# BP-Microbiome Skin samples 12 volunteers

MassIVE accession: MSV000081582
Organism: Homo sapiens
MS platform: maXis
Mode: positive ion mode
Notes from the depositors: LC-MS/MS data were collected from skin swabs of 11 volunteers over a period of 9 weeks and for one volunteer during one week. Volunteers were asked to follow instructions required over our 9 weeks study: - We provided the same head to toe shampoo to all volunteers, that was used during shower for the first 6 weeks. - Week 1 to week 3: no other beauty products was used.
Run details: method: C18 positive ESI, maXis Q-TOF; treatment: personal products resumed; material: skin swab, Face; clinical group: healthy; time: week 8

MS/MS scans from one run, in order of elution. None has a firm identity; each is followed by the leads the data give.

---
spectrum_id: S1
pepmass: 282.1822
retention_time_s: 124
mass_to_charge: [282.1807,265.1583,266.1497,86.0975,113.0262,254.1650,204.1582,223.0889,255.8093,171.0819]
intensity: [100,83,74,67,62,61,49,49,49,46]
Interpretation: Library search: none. Tentative formulas, best first: C12H29NO4P+, score 0.11. By mass alone: 86.0975 C5H12N+. Possible markers: 86.0975 (leucine or isoleucine immonium).

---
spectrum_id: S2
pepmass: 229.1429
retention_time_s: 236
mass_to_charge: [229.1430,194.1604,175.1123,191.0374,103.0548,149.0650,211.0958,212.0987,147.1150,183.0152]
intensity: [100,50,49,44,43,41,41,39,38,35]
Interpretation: Best ion formula, uncertain: C12H21O4+. The call may need more than this one scan. Much of the strong signal is not assigned to this ion.

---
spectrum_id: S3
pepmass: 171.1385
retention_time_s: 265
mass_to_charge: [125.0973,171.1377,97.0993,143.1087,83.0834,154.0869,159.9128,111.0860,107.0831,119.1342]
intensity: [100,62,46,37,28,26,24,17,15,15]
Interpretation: Ion formula C10H19O2+; adduct and structure open. This scan alone may not settle the call.

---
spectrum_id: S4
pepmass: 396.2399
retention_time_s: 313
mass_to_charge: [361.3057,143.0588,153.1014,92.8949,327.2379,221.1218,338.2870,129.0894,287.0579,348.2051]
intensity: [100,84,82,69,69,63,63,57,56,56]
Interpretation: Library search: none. Formula: undetermined.

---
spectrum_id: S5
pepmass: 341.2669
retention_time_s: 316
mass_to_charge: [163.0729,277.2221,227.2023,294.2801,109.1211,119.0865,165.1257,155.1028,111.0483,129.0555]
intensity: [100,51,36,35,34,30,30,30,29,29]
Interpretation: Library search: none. Formula: undetermined. By mass alone: 119.0865 C9H11+.

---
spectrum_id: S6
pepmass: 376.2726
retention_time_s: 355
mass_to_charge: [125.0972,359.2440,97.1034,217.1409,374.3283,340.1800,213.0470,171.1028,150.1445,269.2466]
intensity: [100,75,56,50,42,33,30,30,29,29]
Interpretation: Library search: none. Formula: undetermined. Losses from the precursor: NH3 to 359.2440. By mass alone: 125.0972 C8H13O+.

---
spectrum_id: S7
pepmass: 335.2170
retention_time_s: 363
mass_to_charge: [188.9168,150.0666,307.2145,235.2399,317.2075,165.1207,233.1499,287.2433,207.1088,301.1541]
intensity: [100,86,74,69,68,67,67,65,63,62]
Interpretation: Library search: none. Formula: undetermined. Losses from the precursor: H2O to 317.2075.

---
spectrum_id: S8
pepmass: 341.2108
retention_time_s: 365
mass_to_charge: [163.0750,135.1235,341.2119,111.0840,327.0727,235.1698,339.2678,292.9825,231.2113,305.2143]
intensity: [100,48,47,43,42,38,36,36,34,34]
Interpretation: Best ion formula, uncertain: C22H29O3+. This scan alone may not settle the call. Much of the strong signal is not assigned to this ion.

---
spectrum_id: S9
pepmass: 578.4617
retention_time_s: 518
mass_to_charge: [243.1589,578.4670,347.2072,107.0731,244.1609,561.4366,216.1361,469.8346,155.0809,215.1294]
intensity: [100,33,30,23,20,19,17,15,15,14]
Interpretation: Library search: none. Formula: undetermined. Losses from the precursor: NH3 to 561.4366.
